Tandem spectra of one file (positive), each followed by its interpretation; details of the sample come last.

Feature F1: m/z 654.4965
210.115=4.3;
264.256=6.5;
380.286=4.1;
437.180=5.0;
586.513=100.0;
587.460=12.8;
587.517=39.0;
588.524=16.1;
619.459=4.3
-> Likely inorganic or metal-containing ion. Retention 12.0 min.

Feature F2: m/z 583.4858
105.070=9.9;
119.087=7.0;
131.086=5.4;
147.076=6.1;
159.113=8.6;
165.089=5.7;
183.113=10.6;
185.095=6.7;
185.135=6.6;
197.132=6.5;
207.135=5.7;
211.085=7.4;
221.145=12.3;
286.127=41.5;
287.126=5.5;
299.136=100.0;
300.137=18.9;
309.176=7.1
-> By mass alone: 131.086 C10H11+, 105.070 C8H9+. Retention 9.4 min.

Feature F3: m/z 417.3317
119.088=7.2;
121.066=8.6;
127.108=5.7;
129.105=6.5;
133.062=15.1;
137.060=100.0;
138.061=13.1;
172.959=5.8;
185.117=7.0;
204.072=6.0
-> Ranked ion formulas (unconfirmed): C22H45N2O5+ 0.11. Retention 6.3 min.

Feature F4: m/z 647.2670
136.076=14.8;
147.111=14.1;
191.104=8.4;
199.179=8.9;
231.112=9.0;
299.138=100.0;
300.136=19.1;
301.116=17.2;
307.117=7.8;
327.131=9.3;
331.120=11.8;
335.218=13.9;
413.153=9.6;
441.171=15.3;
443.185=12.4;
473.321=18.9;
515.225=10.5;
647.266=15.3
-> Precursor loses C5H8O4 to 515.225. By mass alone: 136.076 C8H10NO+. Retention 5.8 min.

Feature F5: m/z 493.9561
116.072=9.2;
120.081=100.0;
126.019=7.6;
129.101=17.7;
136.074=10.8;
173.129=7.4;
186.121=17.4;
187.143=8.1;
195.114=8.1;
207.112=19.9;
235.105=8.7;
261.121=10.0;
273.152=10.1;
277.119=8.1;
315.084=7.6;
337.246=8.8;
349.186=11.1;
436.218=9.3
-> By mass alone: 126.019 C5H4NO3+. Retention 4.2 min.

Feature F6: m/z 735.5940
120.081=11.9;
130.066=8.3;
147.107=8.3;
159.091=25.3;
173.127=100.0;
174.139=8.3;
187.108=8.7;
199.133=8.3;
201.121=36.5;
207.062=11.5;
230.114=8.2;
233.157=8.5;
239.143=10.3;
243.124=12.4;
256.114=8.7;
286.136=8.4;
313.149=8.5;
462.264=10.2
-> By mass alone: 130.066 C9H8N+. Retention 4.7 min.

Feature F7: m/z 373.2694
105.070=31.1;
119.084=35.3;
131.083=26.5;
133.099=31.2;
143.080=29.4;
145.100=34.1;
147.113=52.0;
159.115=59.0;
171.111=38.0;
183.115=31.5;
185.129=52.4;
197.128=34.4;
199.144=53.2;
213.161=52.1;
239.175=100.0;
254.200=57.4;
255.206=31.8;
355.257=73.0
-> Precursor loses H2O to 355.257. By mass alone: 105.070 C8H9+. Retention 5.4 min.

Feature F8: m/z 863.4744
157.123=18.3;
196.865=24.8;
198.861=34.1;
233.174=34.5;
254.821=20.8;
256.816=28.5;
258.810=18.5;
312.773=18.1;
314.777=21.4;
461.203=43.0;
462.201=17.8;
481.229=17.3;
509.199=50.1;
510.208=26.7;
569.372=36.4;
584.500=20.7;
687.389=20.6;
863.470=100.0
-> By mass alone: 157.123 C9H17O2+. Retention 11.2 min.

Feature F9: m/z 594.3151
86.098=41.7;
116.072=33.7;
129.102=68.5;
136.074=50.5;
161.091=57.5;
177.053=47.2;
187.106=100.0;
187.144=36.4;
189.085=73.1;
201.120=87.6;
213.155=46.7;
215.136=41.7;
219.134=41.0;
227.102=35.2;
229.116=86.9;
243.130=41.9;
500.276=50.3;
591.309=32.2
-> By mass alone: 161.091 C6H13N2O3+. Retention 4.0 min.

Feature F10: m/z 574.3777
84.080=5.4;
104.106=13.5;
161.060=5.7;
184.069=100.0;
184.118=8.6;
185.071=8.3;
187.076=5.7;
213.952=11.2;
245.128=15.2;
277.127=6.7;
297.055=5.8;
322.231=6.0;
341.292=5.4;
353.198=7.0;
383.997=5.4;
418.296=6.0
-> By mass alone: 104.106 C5H14NO+, 84.080 C5H10N+. Retention 7.3 min.

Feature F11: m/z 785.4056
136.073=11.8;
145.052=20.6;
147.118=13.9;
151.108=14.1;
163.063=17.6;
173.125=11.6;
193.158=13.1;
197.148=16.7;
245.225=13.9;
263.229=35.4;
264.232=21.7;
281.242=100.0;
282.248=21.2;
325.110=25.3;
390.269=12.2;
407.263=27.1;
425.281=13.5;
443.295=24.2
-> By mass alone: 147.118 C11H15+. Retention 5.3 min.

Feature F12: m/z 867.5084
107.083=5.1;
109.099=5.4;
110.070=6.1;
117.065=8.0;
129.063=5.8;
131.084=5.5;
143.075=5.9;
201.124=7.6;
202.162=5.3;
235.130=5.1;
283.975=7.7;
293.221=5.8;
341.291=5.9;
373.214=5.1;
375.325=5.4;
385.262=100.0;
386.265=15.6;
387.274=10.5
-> By mass alone: 117.065 C4H9N2O2+. Retention 8.4 min.

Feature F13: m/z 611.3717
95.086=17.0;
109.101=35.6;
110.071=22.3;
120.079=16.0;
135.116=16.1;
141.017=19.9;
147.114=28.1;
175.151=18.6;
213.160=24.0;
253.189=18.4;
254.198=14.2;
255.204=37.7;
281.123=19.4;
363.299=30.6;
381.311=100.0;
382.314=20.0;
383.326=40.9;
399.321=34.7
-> By mass alone: 135.116 C10H15+, 109.101 C8H13+, 95.086 C7H11+. Retention 5.6 min.

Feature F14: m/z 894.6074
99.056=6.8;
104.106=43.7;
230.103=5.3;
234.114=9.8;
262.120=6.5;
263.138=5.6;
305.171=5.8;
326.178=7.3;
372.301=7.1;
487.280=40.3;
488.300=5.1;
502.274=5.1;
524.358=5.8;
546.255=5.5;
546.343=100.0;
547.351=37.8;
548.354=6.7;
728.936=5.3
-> By mass alone: 104.106 C5H14NO+, 99.056 C4H7N2O+. Retention 7.4 min.

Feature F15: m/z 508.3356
95.089=5.3;
104.107=55.6 C5H14NO+;
119.085=4.9 C9H11+;
124.996=6.8;
135.118=6.5;
143.083=6.6;
145.106=5.2;
159.084=5.9;
161.130=5.7;
175.122=5.3;
184.072=100.0 C5H15NO4P+;
185.071=11.3;
225.155=4.9;
255.138=5.7 C17H19O2+;
313.271=4.9 C19H37O3+;
364.282=7.8;
449.186=5.0;
484.168=4.9
-> Likely the lipid LPC 17:1 (C25H50NO7P, [M+H]+). Retention 6.6 min.

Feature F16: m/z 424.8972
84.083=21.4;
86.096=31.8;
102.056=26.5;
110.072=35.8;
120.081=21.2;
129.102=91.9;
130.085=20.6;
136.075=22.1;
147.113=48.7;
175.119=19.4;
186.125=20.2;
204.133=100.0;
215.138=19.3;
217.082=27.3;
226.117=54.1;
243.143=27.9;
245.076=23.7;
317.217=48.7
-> By mass alone: 102.056 C4H8NO2+, 86.096 C5H12N+. Retention 4.0 min.

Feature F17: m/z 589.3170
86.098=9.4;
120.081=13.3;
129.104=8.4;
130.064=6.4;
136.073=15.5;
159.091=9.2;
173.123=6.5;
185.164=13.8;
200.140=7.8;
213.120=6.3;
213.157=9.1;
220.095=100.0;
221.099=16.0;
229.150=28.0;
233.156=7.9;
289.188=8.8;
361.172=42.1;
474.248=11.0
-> No confident match or formula. Retention 5.1 min.

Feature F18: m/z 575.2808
109.104=8.1;
132.080=7.9 C9H10N+;
156.091=7.8;
158.093=19.3 C6H12N3O2+;
159.074=9.7;
175.127=8.2;
206.097=12.0 C15H12N+;
225.097=9.6;
229.124=7.6;
229.153=8.7 C11H21N2O3+;
271.178=100.0;
272.182=19.3;
299.173=52.6;
300.172=8.7;
319.184=23.6;
320.179=10.6;
399.244=29.3;
400.250=7.8
-> Ion formula probably C27H39N6O8+. This spectrum alone may not be enough to confirm it. Retention 6.0 min.
Candidates for C27H38N6O8 [M+H]+, with the chance of each: NC(=O)CCC(NC(=O)C1CCCN1C(=O)C1CCCN1C(=O)C(N)Cc1ccccc1)C(=O)NC(CO)C(=O)O, p=25%; none of these, p=75%

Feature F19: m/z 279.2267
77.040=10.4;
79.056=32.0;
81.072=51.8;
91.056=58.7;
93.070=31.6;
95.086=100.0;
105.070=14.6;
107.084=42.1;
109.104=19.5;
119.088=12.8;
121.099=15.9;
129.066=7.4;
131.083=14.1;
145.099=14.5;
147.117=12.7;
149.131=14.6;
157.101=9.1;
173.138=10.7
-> Unassigned. Retention 6.8 min.

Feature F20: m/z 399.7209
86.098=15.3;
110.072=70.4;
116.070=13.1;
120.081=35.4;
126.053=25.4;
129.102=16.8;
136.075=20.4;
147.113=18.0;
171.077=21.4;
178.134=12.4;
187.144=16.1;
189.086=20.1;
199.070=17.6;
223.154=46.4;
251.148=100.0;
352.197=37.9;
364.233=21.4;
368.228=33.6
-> By mass alone: 116.070 C5H10NO2+. Retention 4.0 min.

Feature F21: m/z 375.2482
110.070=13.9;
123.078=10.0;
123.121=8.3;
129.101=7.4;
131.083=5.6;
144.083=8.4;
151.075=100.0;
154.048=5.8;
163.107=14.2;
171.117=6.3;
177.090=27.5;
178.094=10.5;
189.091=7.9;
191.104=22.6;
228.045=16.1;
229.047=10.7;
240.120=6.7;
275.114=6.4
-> By mass alone: 171.117 C13H15+, 163.107 C6H15N2O3+. Retention 5.8 min.

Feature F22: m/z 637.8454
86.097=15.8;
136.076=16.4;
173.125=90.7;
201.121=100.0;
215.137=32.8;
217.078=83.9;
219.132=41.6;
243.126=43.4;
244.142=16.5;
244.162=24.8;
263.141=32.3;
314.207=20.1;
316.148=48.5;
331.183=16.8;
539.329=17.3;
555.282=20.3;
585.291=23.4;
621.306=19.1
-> By mass alone: 86.097 C5H12N+. Retention 4.0 min.

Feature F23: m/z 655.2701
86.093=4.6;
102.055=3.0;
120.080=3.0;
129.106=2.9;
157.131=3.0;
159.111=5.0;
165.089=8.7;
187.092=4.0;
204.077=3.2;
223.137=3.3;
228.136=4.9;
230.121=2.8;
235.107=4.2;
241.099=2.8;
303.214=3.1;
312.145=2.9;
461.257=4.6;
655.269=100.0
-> By mass alone: 102.055 C4H8NO2+. Retention 5.5 min.

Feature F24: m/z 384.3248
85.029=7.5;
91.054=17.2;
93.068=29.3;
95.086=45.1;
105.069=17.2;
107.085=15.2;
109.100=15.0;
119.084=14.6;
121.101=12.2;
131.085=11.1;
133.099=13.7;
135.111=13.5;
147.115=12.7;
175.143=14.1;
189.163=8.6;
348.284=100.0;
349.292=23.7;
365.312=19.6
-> By mass alone: 121.101 C9H13+, 107.085 C8H11+, 105.069 C8H9+, 95.086 C7H11+, 91.054 C7H7+, 85.029 C4H5O2+. Retention 5.3 min.

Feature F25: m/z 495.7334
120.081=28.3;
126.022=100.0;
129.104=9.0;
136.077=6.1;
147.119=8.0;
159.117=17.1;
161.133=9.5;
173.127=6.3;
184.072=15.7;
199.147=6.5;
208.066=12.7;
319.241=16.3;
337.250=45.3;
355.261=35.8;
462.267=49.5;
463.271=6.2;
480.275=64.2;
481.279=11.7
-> By mass alone: 161.133 C12H17+, 159.117 C12H15+. Retention 4.2 min.

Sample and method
Species: Mus musculus
Mass spectrometer: maXis
Run details: material: ileum; background: antibiotic treated (ampicillin, vancomycin, neomycin, metronidazole); method: C18 reverse phase, ESI positive, maXis Impact HD; treatment: gavage of Tyrosocholic acid; health: healthy; extract: methanol-water (7:3)
Title: Antibiotic Mice All Tissue
